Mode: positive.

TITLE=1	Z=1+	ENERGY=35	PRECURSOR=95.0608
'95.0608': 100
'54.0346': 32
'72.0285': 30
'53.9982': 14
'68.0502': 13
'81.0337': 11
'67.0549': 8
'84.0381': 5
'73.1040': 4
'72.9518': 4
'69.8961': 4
Precursor loses HCN to 68.0502. Retention time: 88 s.

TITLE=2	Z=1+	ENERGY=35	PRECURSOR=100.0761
'100.0761': 100 C5H10NO+ (precursor)
'72.0451': 8 C3H6NO+ loss of C2H4
'83.0861': 3
'82.0657': 3 C5H8N+ loss of H2O
'83.0497': 2 C5H7O+ loss of NH3
'69.0342': 2 C4H5O+ loss of CH5N
'55.0550': 2 C4H7+ loss of CH3NO
'58.0295': 2 C2H4NO+ loss of C3H6
'58.0659': 1 C3H8N+ loss of C2H2O
'83.0245': 1
'86.9489': 1
'57.0453': 1
Ion C5H10NO+, likely [M+H]+ of C5H9NO; structure open. Retention time: 88 s.
Ranked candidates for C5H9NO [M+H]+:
  Butyl isocyanate, CCCCN=C=O: 0.17
  4-ethylazetidin-2-one, CCC1CC(=O)N1: 0.07
  none of these: 0.76

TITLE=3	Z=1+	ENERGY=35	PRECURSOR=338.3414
'338.3414': 100 C22H44NO+ (precursor)
'83.0861': 36 C6H11+
'69.0706': 35 C5H9+
'97.1016': 28 C7H13+
'321.3149': 25
'57.0707': 19 C4H9+
'81.0705': 19 C6H9+
'71.0862': 19 C5H11+
'303.3044': 16 C22H39+ loss of H2O + NH3
'95.0860': 15 C7H11+
'121.1014': 13 C9H13+
'111.1172': 13 C8H15+
'135.1170': 11 C10H15+
'111.0808': 11 C7H11O+
Ion C22H44NO+, likely [M+H]+ of C22H43NO; structure open. Class: Fatty Acyls. Retention time: 89 s.

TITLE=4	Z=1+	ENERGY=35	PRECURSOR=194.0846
'194.0847': 100 C7H16NO3S+ (precursor)
'72.0815': 67 C4H10N+
'123.0113': 21 C3H7O3S+ loss of C4H9N
'147.0805': 15
'135.0442': 11
'71.0737': 8
'141.0216': 3
'58.0659': 3 C3H8N+
Tentative composition C7H16NO3S+. Retention time: 91 s.

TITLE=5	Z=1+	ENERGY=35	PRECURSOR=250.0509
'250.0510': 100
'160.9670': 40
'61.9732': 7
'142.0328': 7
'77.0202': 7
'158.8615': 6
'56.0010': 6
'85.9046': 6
Likely inorganic or metal-containing ion. Retention time: 92 s.

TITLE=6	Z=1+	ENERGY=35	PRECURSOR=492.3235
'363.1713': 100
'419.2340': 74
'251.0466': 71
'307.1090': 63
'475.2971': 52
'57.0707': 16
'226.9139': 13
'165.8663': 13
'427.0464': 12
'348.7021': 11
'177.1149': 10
The ion is C28H47NO4P+. Retention time: 93 s.

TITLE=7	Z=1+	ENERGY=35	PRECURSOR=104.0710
'86.0607': 100 C4H8NO+ loss of H2O
'104.0711': 84 C4H10NO2+ (precursor)
'57.0343': 25 C3H5O+ loss of CH5NO
'58.0660': 10 C3H8N+ loss of CH2O2
'79.9021': 4
Likely 3-aminoisobutanoic acid, CC(CN)C(=O)O (C4H9NO2, [M+H]+). Retention time: 95 s.
Ranked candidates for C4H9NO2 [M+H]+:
  3-aminoisobutanoic acid, CC(CN)C(=O)O: 0.80
  none of these: 0.20

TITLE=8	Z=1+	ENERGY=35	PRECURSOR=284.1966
'239.1390': 100 C12H19N2O3+ loss of C2H7N
'215.7528': 94
'193.1337': 23 C11H17N2O+ loss of C3H9NO2
'221.1277': 14
'94.9508': 9
'194.2465': 9
'76.0217': 9
'271.3241': 9
'75.9838': 8
'102.9468': 8
'81.0242': 8
'129.9140': 8
'82.8952': 8
'67.9953': 8
Tentative composition C14H26N3O3+. This scan alone may not settle the call. Retention time: 99 s.

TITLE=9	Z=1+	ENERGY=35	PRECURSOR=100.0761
'100.0761': 100 C5H10NO+ (precursor)
'72.0451': 10 C3H6NO+ loss of C2H4
'83.0861': 4
'82.0658': 3 C5H8N+ loss of H2O
'58.0295': 2 C2H4NO+ loss of C3H6
'83.0498': 2 C5H7O+ loss of NH3
'58.0659': 2 C3H8N+ loss of C2H2O
'69.0342': 1 C4H5O+ loss of CH5N
'83.0246': 1
'55.0550': 1 C4H7+ loss of CH3NO
'81.9918': 1
'56.0502': 1 C3H6N+ loss of C2H4O
'70.0272': 1
'98.0604': 1
Ion C5H10NO+, likely [M+H]+ of C5H9NO; structure open. Retention time: 100 s.
Ranked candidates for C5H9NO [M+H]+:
  Butyl isocyanate, CCCCN=C=O: 0.16
  4-ethylazetidin-2-one, CCC1CC(=O)N1: 0.07
  none of these: 0.77

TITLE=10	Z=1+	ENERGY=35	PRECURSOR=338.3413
'338.3414': 100 C22H44NO+ (precursor)
'83.0862': 31 C6H11+
'69.0706': 29 C5H9+
'321.3150': 25
'97.1017': 22 C7H13+
'57.0707': 17 C4H9+
'95.0860': 17 C7H11+
'303.3042': 15
'71.0862': 14 C5H11+
'81.0705': 14 C6H9+
'111.1172': 12 C8H15+
'135.1169': 12 C10H15+
'121.1015': 10 C9H13+
'55.0550': 9 C4H7+
Probably FA 22:1 amide, C22H43NO, as [M+H]+. Retention time: 100 s.

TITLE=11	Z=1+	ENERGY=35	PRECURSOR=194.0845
'194.0845': 100 C7H16NO3S+ (precursor)
'72.0815': 65 C4H10N+
'123.0112': 21 C3H7O3S+ loss of C4H9N
'147.0804': 11
'135.0441': 11
'71.0737': 7
'141.0215': 3
'58.0660': 3 C3H8N+
Tentative composition C7H16NO3S+. Retention time: 102 s.

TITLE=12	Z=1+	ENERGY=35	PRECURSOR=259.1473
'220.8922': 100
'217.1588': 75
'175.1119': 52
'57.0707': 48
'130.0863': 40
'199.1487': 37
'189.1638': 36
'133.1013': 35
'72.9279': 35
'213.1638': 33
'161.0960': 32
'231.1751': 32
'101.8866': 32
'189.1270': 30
Low-mass fragments fit 133.1013 C10H13+, 130.0863 C6H12NO2+. Retention time: 102 s.

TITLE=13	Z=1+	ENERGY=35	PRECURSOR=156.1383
'58.0659': 100 C3H8N+ loss of C6H10O
'156.1383': 50 C9H18NO+ (precursor)
'83.0497': 9 C5H7O+ loss of C4H11N
Likely Triacetonamine, CC1(C)CC(=O)CC(C)(C)N1 (C9H17NO, [M+H]+). Class: Piperidines. Retention time: 103 s.
Ranked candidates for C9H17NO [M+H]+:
  Triacetonamine, CC1(C)CC(=O)CC(C)(C)N1: 0.85
  none of these: 0.15

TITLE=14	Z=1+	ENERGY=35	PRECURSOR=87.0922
'70.0658': 100 C4H8N+ loss of NH3
'87.0922': 30 C4H11N2+ (precursor)
Ion C4H11N2+, likely [M+H]+ of C4H10N2; structure open. Retention time: 104 s.

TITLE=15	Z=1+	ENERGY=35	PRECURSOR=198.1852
'198.1852': 100 C12H24NO+ (precursor)
'152.1070': 4
'83.0862': 3 C6H11+
'57.0706': 3 C4H9+
'180.1017': 3
'69.0707': 2 C5H9+
'70.0085': 2
'111.8614': 2
'163.1476': 2 C12H19+ loss of H2O + NH3
'95.0860': 2 C7H11+
'189.7758': 2
'114.0921': 1 C6H12NO+ loss of C6H12
Ion C12H24NO+, likely [M+H]+ of C12H23NO; structure open. The spectrum may be mixed. Retention time: 105 s.
Ranked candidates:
  Azacyclotridecan-2-one, O=C1CCCCCCCCCCCN1 as [M+H]+: 0.34
  12-Aminododecanoic acid, NCCCCCCCCCCCC(=O)O as [M+H-H2O]+: 0.04
  none of these: 0.62

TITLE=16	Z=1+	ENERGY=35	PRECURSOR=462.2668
'462.2669': 100 C26H40NO4S+ (precursor)
'126.0220': 53 C2H8NO3S+
'337.2523': 49
'319.2416': 21
'209.1324': 16 C16H17+
'208.0638': 14 C7H14NO4S+
'227.1430': 13 C16H19O+
'213.1638': 12 C16H21+
'159.1168': 12 C12H15+
'199.1480': 11 C15H19+
'157.1012': 9 C12H13+
'185.1325': 8 C14H17+
'107.0859': 8 C8H11+
'227.1791': 8 C17H23+
Tentative composition C26H40NO4S+. Retention time: 105 s.

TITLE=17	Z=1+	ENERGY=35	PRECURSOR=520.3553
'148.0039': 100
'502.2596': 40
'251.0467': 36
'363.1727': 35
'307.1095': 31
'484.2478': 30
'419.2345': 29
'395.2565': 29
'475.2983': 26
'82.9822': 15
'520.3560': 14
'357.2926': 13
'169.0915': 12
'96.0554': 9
Tentative composition C30H51NO4P+. This scan alone may not settle the call. Retention time: 106 s.

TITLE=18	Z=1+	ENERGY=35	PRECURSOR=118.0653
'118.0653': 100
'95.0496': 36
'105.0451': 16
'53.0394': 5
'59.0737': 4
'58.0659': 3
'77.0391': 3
Tentative composition C8H8N+. Retention time: 108 s.

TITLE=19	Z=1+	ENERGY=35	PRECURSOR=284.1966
'239.1390': 100 C12H19N2O3+ loss of C2H7N
'193.1337': 34 C11H17N2O+ loss of C3H9NO2
'221.1283': 18 C12H17N2O2+ loss of C2H9NO
'284.1974': 14 C14H26N3O3+ (precursor)
'267.1696': 11
'176.1071': 11 C11H14NO+
'75.9834': 9
'177.1110': 7
'50.9337': 7
'86.8688': 7
'202.9596': 7
'62.8966': 7
'56.0502': 7 C3H6N+
Tentative composition C14H26N3O3+. Retention time: 111 s.

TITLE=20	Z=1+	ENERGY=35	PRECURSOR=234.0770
'234.0771': 100 C7H17NNaO4S+ (precursor)
'144.9931': 70 C3H6NaO3S+ loss of C4H11NO
'178.1227': 16
'187.8831': 15
'210.8987': 15
'112.0737': 13 C4H11NNaO+
'57.0706': 4 C4H9+
'163.0036': 4 C3H8NaO4S+ loss of C4H9N
'186.0196': 4
'218.1541': 3
[M+Na]+ of C7H17NO4S; best candidate, uncertain: C[N+](C)(CCO)CCCS(=O)(=O)[O-]. Class: Organic sulfonic acids and derivatives. Retention time: 111 s.
Ranked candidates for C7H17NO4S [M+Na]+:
  C[N+](C)(CCO)CCCS(=O)(=O)[O-]: 0.53
  none of these: 0.47

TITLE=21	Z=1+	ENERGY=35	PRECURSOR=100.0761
'100.0762': 100 C5H10NO+ (precursor)
'72.0452': 8 C3H6NO+ loss of C2H4
'83.0498': 6 C5H7O+ loss of NH3
'82.0658': 5 C5H8N+ loss of H2O
'83.0862': 3
'58.0295': 2 C2H4NO+ loss of C3H6
'58.0659': 2 C3H8N+ loss of C2H2O
'55.0550': 2 C4H7+ loss of CH3NO
'69.0343': 2 C4H5O+ loss of CH5N
'57.0707': 1 C4H9+ loss of HNCO
'98.0607': 1
'83.0246': 1
'57.0457': 1
'72.0814': 1 C4H10N+ loss of CO
Ion C5H10NO+, likely [M+H]+ of C5H9NO; structure open. Retention time: 112 s.
Ranked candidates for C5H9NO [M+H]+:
  Butyl isocyanate, CCCCN=C=O: 0.17
  4-ethylazetidin-2-one, CCC1CC(=O)N1: 0.07
  none of these: 0.76

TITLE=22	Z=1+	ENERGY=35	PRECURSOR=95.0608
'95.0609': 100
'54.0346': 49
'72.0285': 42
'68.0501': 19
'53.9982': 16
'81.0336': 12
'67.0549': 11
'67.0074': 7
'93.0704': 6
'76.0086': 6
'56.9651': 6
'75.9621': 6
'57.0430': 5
Precursor loses HCN to 68.0501. Retention time: 112 s.

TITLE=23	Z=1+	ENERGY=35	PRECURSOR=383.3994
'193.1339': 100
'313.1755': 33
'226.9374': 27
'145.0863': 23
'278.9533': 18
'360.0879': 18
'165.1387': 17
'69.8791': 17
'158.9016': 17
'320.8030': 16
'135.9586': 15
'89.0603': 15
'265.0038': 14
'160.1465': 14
Low-mass fragments fit 165.1387 C10H17N2+, 145.0863 C7H13O3+, 89.0603 C4H9O2+. Retention time: 116 s.

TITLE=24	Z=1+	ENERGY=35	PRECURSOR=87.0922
'70.0658': 100 C4H8N+ loss of NH3
'87.0923': 28 C4H11N2+ (precursor)
Ion C4H11N2+, likely [M+H]+ of C4H10N2; structure open. Retention time: 117 s.
Ranked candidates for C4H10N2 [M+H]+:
  2-methylprop-1-ene-1,1-diamine, CC(C)=C(N)N: 0.11
  1-imino-2-methylpropan-2-amine, CC(C)(N)C=N: 0.04
  but-3-ene-1,1-diamine, C=CCC(N)N: 0.04
  2-(methylideneamino)propan-2-amine, C=NC(C)(C)N: 0.04
  pyrrolidin-3-amine, NC1CCNC1: 0.03
  none of these: 0.74

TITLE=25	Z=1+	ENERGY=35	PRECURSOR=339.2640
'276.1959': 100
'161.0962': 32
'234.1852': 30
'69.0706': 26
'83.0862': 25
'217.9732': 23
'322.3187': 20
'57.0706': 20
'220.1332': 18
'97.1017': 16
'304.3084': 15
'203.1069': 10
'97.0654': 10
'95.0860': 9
Ranked ion formulas (unconfirmed): C19H35N2O3+ (57% of fragment height). Top candidate: [M+H]+ of C19H34N2O3. If C19H35N2O3+: assigned ions: 276.1959 C17H26NO2+, 234.1852 C15H24NO+, 161.0962 C11H13O+, 97.1017 C7H13+, 97.0654 C6H9O+, 95.0860 C7H11+, 83.0862 C6H11+, 69.0706 C5H9+, 57.0706 C4H9+. Retention time: 117 s.

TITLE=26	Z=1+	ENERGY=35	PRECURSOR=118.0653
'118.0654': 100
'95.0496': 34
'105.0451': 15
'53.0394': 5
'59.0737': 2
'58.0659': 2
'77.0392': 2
Tentative composition C8H8N+. Retention time: 119 s.

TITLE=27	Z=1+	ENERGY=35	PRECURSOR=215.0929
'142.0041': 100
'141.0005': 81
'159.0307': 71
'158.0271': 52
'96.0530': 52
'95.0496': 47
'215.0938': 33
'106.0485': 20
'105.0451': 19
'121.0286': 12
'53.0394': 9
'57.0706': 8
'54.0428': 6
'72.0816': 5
Precursor loses C4H8 to 159.0307. Low-mass fragments fit 105.0451 C6H5N2+, 95.0496 C6H7O+. Retention time: 121 s.

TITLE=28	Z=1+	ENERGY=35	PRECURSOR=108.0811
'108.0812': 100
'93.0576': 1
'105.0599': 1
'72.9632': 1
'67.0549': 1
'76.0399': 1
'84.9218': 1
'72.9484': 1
Tentative composition C7H10N+. This scan alone may not settle the call. Retention time: 122 s.

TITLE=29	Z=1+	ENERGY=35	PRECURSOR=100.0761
'100.0762': 100 C5H10NO+ (precursor)
'83.0498': 9 C5H7O+ loss of NH3
'72.0451': 8 C3H6NO+ loss of C2H4
'82.0658': 8 C5H8N+ loss of H2O
'83.0862': 3
'57.0707': 2 C4H9+ loss of HNCO
'55.0550': 2 C4H7+ loss of CH3NO
'58.0295': 2 C2H4NO+ loss of C3H6
'58.0659': 2 C3H8N+ loss of C2H2O
'69.0342': 2 C4H5O+ loss of CH5N
'72.0817': 1 C4H10N+ loss of CO
'67.0300': 1
'55.0187': 1 C3H3O+ loss of C2H7N
'83.0246': 1
Ion C5H10NO+, likely [M+H]+ of C5H9NO; structure open. Retention time: 124 s.
Ranked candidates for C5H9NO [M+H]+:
  Butyl isocyanate, CCCCN=C=O: 0.16
  4-ethylazetidin-2-one, CCC1CC(=O)N1: 0.07
  none of these: 0.77

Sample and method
MS platform: Q Exactive
Method: HILIC positive mode DDA
Material: standard mix of compounds in water
Run type: standard
This injection: chromatography: HILIC; SeQuant ZIC- pHILIC (150 x 2.1mm,5um); sample source: Standards
Data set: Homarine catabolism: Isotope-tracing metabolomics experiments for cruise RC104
